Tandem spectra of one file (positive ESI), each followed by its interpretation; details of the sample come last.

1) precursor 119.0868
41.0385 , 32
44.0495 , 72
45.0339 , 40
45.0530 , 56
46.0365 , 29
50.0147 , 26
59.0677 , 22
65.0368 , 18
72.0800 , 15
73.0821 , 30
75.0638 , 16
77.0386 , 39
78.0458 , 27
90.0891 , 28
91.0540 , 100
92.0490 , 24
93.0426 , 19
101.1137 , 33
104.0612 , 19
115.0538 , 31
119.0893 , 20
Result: Precursor loses C3H6 to 77.0386, CH2O2 to 73.0821. Small ions: 91.0540 C7H7+, 77.0386 C6H5+, 41.0385 C3H5+. Possible markers: 91.0540 (benzyl or tropylium). Observed at 104.7 min.

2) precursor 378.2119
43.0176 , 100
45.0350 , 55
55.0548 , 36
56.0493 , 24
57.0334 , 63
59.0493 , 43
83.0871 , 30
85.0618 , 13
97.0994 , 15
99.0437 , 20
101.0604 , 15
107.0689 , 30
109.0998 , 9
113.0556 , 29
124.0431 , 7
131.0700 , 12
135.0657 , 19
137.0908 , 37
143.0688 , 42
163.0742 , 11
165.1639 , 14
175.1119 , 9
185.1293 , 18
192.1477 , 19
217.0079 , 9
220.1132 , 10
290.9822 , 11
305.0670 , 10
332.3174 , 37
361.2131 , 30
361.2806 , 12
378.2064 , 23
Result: Small ions: 165.1639 C12H21+, 101.0604 C5H9O2+, 59.0493 C3H7O+, 57.0334 C3H5O+, 56.0493 C3H6N+, 55.0548 C4H7+, 43.0176 C2H3O+. Observed at 104.2 min.

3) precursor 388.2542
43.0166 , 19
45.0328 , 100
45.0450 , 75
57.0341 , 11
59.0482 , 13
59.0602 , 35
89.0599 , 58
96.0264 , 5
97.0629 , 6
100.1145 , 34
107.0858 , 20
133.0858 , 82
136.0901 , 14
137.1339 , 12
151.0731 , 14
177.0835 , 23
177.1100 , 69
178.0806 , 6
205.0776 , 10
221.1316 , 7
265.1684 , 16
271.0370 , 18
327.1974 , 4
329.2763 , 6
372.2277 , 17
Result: Likely Octaethylene glycol, OCCOCCOCCOCCOCCOCCOCCOCCO (C16H34O9, [M+NH4]+). Observed at 105.5 min.

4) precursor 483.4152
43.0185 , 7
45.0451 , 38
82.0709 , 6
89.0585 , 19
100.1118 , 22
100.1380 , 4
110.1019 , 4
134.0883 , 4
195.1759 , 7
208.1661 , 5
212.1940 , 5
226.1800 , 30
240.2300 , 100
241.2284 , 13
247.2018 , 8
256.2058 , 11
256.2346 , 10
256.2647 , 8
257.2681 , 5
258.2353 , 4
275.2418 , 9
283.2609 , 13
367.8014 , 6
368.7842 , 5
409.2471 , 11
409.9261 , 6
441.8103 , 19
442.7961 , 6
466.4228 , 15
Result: Small ions: 100.1118 C6H14N+, 89.0585 C4H9O2+, 43.0185 C2H3O+. Possible markers: 89.0585 (polyethylene glycol unit). Observed at 102.1 min.

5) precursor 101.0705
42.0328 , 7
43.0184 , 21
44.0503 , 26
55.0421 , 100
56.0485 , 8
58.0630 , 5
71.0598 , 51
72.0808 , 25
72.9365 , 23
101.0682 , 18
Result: Precursor loses CH2O to 71.0598. Candidate ion formulas, none certain: C4H9N2O+ (73% of fragment height). Top candidate: [M+H]+ of C4H8N2O. Assuming C4H9N2O+: assigned ions: 71.0598 C3H7N2+, 56.0485 C3H6N+, 44.0503 C2H6N+, 43.0184 C2H3O+, 42.0328 C2H4N+. Observed at 62.0 min.

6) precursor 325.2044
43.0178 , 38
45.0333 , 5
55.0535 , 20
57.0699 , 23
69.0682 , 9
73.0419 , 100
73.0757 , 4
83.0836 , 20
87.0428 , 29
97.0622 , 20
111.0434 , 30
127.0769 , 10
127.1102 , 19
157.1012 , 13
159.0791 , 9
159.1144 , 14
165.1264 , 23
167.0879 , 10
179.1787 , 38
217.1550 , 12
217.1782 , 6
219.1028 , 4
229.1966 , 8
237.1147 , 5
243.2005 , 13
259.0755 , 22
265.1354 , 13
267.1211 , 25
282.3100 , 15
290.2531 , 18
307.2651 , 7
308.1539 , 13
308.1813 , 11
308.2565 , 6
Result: Small ions: 87.0428 C4H7O2+, 57.0699 C4H9+, 55.0535 C4H7+, 43.0178 C2H3O+. Observed at 106.2 min.

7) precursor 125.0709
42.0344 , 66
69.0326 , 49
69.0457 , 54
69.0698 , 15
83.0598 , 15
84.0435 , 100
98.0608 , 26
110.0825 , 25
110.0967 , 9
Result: Precursor loses HCN to 98.0608, C2H2O to 83.0598. Candidate ion formulas, none certain: C6H9N2O+ (82% of fragment height). Assuming C6H9N2O+: fragments: 98.0608 C5H8NO+, 84.0435 C4H6NO+, 83.0598 C4H7N2+, 69.0698 C5H9+, 69.0457 C3H5N2+, 69.0326 C4H5O+, 42.0344 C2H4N+. Observed at 74.1 min.

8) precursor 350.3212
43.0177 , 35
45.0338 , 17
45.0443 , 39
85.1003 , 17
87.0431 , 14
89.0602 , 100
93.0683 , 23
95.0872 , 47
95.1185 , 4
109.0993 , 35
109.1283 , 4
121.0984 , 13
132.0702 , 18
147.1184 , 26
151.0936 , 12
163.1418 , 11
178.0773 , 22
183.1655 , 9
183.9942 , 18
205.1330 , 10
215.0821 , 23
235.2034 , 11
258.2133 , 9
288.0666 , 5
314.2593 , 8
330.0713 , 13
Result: Small ions: 89.0602 C4H9O2+, 87.0431 C4H7O2+, 85.1003 C6H13+, 45.0338 C2H5O+, 43.0177 C2H3O+. Possible markers: 89.0602 (polyethylene glycol unit). Observed at 103.5 min.

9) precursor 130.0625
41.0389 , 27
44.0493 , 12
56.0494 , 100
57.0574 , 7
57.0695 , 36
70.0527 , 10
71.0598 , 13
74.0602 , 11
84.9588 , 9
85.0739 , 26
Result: Tentative composition C4H8N3O2+. Observed at 63.3 min.
Peak formulas, by exact mass: 41.0389 C3H5+ loss of CH3N3O2; 44.0493 C2H6N+ loss of C2H2N2O2; 56.0494 C3H6N+ loss of CH2N2O2; 71.0598 C3H7N2+ loss of CHNO2; 74.0602 C3H8NO+ loss of CN2O

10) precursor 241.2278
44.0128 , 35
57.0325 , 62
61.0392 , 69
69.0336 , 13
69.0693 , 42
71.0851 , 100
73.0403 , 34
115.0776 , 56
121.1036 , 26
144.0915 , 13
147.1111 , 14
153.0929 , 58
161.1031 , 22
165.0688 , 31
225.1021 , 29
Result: Tentative composition C14H29N2O+. Observed at 105.9 min.
Peak formulas, by exact mass: 44.0128 CH2NO+; 57.0325 C3H5O+; 69.0336 C4H5O+; 69.0693 C5H9+; 71.0851 C5H11+; 73.0403 C2H5N2O+

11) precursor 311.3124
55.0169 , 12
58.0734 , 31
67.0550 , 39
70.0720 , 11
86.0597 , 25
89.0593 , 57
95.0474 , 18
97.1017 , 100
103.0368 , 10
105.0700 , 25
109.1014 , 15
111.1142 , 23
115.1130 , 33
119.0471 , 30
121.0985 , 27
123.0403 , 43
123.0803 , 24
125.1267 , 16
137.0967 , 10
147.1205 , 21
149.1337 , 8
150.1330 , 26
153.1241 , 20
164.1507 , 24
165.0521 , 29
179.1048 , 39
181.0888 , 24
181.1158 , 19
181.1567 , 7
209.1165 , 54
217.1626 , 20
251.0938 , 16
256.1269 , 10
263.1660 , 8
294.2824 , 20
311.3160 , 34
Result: Small ions: 109.1014 C8H13+, 105.0700 C8H9+, 97.1017 C7H13+, 89.0593 C4H9O2+, 86.0597 C4H8NO+, 67.0550 C5H7+, 55.0169 C3H3O+. Possible markers: 89.0593 (polyethylene glycol unit). Observed at 104.9 min.

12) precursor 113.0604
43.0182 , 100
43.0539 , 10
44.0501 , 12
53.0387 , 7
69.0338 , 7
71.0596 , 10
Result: Small ions: 53.0387 C4H5+, 44.0501 C2H6N+, 43.0539 C3H7+, 43.0182 C2H3O+. Observed at 106.1 min.

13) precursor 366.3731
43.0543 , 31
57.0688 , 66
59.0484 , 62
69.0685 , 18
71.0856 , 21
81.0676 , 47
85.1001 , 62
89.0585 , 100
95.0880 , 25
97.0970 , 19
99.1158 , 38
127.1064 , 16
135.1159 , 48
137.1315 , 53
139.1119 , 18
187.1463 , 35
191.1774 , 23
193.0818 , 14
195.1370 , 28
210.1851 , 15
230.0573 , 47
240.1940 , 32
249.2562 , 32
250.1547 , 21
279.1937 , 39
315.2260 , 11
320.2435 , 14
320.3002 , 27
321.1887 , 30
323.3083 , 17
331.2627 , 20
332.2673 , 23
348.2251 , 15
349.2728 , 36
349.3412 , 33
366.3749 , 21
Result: Tentative composition C24H48NO+. Much of the strong signal is not assigned to this ion. Observed at 105.7 min.

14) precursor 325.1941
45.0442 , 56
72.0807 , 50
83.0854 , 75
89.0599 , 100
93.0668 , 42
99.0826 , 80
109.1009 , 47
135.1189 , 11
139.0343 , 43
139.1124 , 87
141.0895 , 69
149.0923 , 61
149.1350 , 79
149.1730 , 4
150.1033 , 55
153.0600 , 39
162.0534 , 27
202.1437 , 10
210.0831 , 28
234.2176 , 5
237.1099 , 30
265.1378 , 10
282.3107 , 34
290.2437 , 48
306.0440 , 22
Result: Small ions: 139.1124 C9H15O+, 109.1009 C8H13+, 89.0599 C4H9O2+, 83.0854 C6H11+, 72.0807 C4H10N+. Possible markers: 89.0599 (polyethylene glycol unit). Observed at 106.3 min.

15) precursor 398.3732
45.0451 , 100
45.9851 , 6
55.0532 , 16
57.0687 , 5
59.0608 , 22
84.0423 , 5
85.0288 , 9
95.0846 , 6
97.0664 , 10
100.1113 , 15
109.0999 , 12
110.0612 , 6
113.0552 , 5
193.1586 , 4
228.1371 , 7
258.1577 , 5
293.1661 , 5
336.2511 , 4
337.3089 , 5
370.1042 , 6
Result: Small ions: 100.1113 C6H14N+, 85.0288 C4H5O2+, 59.0608 C2H7N2+, 55.0532 C4H7+. Candidate ion formulas, none certain: C23H48N3O2+ (61% of fragment height). Observed at 103.3 min.

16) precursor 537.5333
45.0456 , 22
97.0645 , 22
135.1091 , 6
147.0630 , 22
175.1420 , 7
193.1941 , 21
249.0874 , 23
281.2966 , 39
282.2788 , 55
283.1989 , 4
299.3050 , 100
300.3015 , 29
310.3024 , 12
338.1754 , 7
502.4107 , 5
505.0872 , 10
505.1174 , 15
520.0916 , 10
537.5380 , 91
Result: Tentative composition C34H69N2O2+. Observed at 105.1 min.
Chance of each structure for C34H68N2O2 [M+H]+: 46% N-[2-(hexadecanoylamino)ethyl]hexadecanamide, CCCCCCCCCCCCCCCC(=O)NCCNC(=O)CCCCCCCCCCCCCCC; 54% none of these
Peak formulas, by exact mass: 97.0645 C6H9O+; 193.1941 C14H25+; 281.2966 C18H37N2+; 282.2788 C18H36NO+; 299.3050 C18H39N2O+; 537.5380 C34H69N2O2+ (precursor)

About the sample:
Organism or sample type: Homo sapiens
Acquired on: 6545 Q-TOF LC/MS
Dose: 10 uL injection
Dataset: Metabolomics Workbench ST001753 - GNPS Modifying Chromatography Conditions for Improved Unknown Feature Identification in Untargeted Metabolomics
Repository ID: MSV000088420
